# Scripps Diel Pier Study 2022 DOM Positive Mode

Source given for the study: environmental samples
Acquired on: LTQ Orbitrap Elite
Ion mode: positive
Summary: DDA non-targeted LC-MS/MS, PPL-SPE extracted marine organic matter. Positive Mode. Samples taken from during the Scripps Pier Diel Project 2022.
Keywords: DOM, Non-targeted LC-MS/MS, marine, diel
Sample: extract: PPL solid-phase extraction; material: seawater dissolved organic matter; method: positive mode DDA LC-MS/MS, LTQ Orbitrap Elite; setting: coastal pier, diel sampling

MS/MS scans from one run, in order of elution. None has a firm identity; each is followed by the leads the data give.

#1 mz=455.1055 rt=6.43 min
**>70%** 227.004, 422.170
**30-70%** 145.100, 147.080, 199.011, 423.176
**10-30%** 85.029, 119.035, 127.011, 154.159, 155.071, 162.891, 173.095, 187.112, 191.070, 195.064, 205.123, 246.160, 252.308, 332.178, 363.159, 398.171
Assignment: Small ions: 154.159 C10H20N+, 145.100 C11H13+, 119.035 C5H3N4+, 85.029 C4H5O2+.

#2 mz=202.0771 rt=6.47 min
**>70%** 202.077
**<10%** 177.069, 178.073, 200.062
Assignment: Likely calcium adduct ion: CaC10H14N2+. Confidence 0.77.

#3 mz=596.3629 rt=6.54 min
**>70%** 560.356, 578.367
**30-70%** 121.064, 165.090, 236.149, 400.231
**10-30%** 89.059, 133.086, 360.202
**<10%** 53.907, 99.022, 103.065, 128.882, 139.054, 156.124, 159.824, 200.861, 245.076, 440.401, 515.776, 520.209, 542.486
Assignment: Ion formula C28H54NO12+; adduct and structure open. A better scan would help confirm this.

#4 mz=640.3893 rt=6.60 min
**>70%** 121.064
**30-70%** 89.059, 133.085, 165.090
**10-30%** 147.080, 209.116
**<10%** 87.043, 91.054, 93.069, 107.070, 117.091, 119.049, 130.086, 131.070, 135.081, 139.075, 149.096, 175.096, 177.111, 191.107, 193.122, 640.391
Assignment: Likely OCCOCCOCCOCCOCCOCCOCCOCCOCCOCCOCCOCCOc1ccccc1 (C30H54O13, [M+NH4]+). Confidence 0.75.
Structure candidates for C30H54O13 [M+NH4]+, most likely first: OCCOCCOCCOCCOCCOCCOCCOCCOCCOCCOCCOCCOc1ccccc1 (75%); none of these (25%)
Annotated peaks: 640.391 precursor; 209.116 C12H17O3+ from *CCOCCOCCOc1ccccc1; 177.111 C8H17O4+ from *CCOCCOCCOCCO; 165.090 C10H13O2+ from *CCOCCOc1ccccc1; 149.096 C10H13O+; 147.080 C10H11O+; 139.075 C8H11O2+ from *OCCOc1ccccc1; 133.085 C6H13O3+ from *CCOCCOCCO; 121.064 C8H9O+ from *CCOc1ccccc1; 107.070 C4H11O3+ from *OCCOCCO; 93.069 C7H9+; 89.059 C4H9O2+ from *CCOCCO; 87.043 C4H7O2+

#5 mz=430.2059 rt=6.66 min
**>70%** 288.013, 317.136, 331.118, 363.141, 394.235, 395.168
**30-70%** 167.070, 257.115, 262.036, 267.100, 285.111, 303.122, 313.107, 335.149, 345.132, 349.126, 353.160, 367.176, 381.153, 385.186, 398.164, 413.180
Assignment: Best ion formula, uncertain: C20H32NO9+. Confidence 0.79.
Annotated peaks: 413.180 C20H29O9+ (NH3 lost); 395.168 C20H27O8+ (H2O + NH3 lost); 381.153 C19H25O8+ (CH7NO lost); 363.141 C19H23O7+ (CH9NO2 lost); 349.126 C18H21O7+ (C2H11NO2 lost); 345.132 C19H21O6+ (CH11NO3 lost); 335.149 C18H23O6+ (C2H9NO3 lost); 317.136 C18H21O5+ (C2H11NO4 lost); 303.122 C17H19O5+ (C3H13NO4 lost); 285.111 C17H17O4+ (C3H15NO5 lost); 267.100 C17H15O3+ (C3H17NO6 lost); 167.070 C9H11O3+

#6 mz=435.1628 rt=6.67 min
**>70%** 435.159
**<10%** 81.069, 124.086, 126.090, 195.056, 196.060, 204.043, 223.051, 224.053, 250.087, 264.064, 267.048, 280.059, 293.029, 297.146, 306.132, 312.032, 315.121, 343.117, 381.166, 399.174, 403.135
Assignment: Neutral losses: CH4O to 403.135. Small ions: 124.086 C6H10N3+, 81.069 C6H9+.

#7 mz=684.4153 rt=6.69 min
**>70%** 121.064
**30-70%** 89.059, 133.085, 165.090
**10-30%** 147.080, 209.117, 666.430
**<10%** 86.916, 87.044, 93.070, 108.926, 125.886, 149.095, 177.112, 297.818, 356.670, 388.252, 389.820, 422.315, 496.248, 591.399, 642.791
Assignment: [M+NH4]+ of C32H58O14; best candidate, uncertain: OCCOCCOCCOCCOCCOCCOCCOCCOCCOCCOCCOCCOCCOc1ccccc1. Class: Phenol ethers. Confidence 0.57.
Structure candidates for C32H58O14 [M+NH4]+, most likely first: OCCOCCOCCOCCOCCOCCOCCOCCOCCOCCOCCOCCOCCOc1ccccc1 (57%); none of these (43%)
Annotated peaks: 209.117 C12H17O3+; 177.112 C8H17O4+; 165.090 C10H13O2+; 149.095 C10H13O+; 147.080 C10H11O+; 133.085 C6H13O3+; 121.064 C8H9O+; 93.070 C7H9+; 89.059 C4H9O2+; 87.044 C4H7O2+

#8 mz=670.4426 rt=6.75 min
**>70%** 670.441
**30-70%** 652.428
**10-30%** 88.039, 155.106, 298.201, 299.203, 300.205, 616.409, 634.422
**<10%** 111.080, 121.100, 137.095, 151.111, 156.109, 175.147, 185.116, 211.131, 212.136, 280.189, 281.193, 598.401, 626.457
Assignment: Best ion formula, uncertain: C36H62NO10+. What was isolated is the M+2 isotope of that ion.

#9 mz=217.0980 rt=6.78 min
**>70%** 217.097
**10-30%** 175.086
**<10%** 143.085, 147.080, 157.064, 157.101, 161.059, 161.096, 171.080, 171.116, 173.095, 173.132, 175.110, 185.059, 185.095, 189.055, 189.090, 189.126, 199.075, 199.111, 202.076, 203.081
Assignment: Ion C12H13N2O2+, likely [M+H]+ of C12H12N2O2; structure open. Confidence 0.80.
Annotated peaks: 217.097 precursor; 203.081 C11H11N2O2+ (CH2 lost); 175.086 C10H11N2O+ (C2H2O lost); 161.096 C11H13O+ (CN2O lost); 161.059 C10H9O2+ (C2H4N2 lost); 157.064 C11H9O+ (CH4N2O lost); 147.080 C10H11O+ (C2H2N2O lost); 143.085 C11H11+ (CH2N2O2 lost)

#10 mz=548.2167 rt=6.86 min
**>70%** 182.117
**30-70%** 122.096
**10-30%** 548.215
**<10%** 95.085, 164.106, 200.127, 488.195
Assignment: Tentative formulas, best first: C20H38NO16+ 0.63; C24H40NO9P2+ 0.26. Assuming C20H38NO16+: fragment formulas: 488.195 C18H34NO14+, 182.117 C10H16NO2+, 164.106 C10H14NO+, 122.096 C8H12N+.

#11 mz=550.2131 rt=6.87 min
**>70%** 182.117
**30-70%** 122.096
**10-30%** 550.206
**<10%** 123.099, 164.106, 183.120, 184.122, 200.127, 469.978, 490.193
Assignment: Small ions: 164.106 C10H14NO+, 122.096 C8H12N+.

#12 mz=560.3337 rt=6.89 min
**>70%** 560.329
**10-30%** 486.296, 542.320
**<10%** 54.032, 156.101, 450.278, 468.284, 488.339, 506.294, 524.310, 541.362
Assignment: Neutral losses: 2 H2O to 524.310. Small ions: 156.101 C8H14NO2+. Tentative formulas, best first: C33H47NNaO5+ 0.22; C30H46N3O7+ 0.09.

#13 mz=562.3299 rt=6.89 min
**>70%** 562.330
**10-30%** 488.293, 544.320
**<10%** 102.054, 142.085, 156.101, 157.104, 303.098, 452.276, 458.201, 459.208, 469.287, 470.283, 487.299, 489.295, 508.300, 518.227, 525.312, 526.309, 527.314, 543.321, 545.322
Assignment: Neutral losses: 2 H2O to 526.309. Small ions: 156.101 C8H14NO2+, 142.085 C7H12NO2+.

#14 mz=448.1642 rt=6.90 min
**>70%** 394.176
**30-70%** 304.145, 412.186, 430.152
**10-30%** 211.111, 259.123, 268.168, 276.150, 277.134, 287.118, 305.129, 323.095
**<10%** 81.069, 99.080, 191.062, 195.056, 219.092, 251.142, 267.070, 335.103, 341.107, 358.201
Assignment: Neutral losses: H2O to 430.152, HCl to 412.186. Small ions: 99.080 C6H11O+, 81.069 C6H9+.

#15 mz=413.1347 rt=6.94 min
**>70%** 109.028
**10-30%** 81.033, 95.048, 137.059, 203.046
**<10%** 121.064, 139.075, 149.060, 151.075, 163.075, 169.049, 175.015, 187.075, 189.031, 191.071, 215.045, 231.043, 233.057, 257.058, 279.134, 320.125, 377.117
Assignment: Tentative formulas, best first: C19H26O8P+ 0.79; C24H22NaO5+ 0.12. If right, neutral C19H25O8P, [M+H]+. Assuming C19H26O8P+: main product ions: 233.057 C9H14O5P+, 215.045 C9H12O4P+, 203.046 C8H12O4P+, 189.031 C7H10O4P+, 187.075 C12H11O2+, 175.015 C6H8O4P+, 163.075 C10H11O2+, 151.075 C9H11O2+, 139.075 C8H11O2+, 137.059 C8H9O2+, 121.064 C8H9O+, 109.028 C6H5O2+, 95.048 C6H7O+, 81.033 C5H5O+.

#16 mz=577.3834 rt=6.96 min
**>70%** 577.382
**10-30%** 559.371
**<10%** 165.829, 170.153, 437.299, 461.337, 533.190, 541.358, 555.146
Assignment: Best ion formula, uncertain: C32H53N2O7+. Confidence 0.66.
Annotated peaks: 577.382 precursor; 559.371 C32H51N2O6+ (H2O lost); 461.337 C27H45N2O4+ (C5H8O3 lost); 437.299 C24H41N2O5+ (C8H12O2 lost); 170.153 C10H20NO+

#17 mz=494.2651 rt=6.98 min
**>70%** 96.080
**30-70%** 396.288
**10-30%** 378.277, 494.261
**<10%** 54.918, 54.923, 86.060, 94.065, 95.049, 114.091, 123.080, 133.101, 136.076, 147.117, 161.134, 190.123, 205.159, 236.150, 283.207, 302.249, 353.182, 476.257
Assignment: Neutral losses: H3PO4 to 396.288. Small ions: 96.080 C6H10N+, 95.049 C6H7O+.

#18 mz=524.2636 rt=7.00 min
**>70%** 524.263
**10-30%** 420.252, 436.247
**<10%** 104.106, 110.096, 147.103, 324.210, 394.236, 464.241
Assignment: Best ion formula, uncertain: C30H38NO7+. Confidence 0.69.
Annotated peaks: 524.263 precursor; 464.241 C28H34NO5+ (C2H4O2 lost); 436.247 C27H34NO4+ (C3H4O3 lost); 420.252 C27H34NO3+ (C3H4O4 lost); 394.236 C25H32NO3+ (C5H6O4 lost); 104.106 C5H14NO+

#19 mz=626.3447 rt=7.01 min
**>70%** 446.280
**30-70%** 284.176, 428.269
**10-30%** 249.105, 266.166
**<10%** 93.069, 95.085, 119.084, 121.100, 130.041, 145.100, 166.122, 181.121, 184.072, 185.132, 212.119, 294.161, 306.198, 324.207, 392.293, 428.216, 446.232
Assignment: Neutral losses: C6H12O6 to 446.280. Small ions: 145.100 C11H13+, 95.085 C7H11+, 93.069 C7H9+.

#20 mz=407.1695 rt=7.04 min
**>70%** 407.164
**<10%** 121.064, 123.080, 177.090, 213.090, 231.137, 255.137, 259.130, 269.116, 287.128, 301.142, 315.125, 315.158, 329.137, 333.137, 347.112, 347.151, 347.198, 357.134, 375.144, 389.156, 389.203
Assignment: Neutral losses: C6H8O6 to 231.137. Small ions: 123.080 C8H11O+.

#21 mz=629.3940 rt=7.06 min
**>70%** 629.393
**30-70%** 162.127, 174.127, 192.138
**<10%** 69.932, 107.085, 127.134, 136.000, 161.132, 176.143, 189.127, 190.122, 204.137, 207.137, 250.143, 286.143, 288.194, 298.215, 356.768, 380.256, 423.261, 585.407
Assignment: Small ions: 174.127 C12H16N+, 162.127 C11H16N+. Tentative formulas, best first: C39H53N2O5+ 0.22.

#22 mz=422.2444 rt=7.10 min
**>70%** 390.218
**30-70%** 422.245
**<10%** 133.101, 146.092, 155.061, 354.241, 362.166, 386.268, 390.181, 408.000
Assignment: Neutral losses: CH4O to 390.218. Small ions: 146.092 C5H12N3O2+.
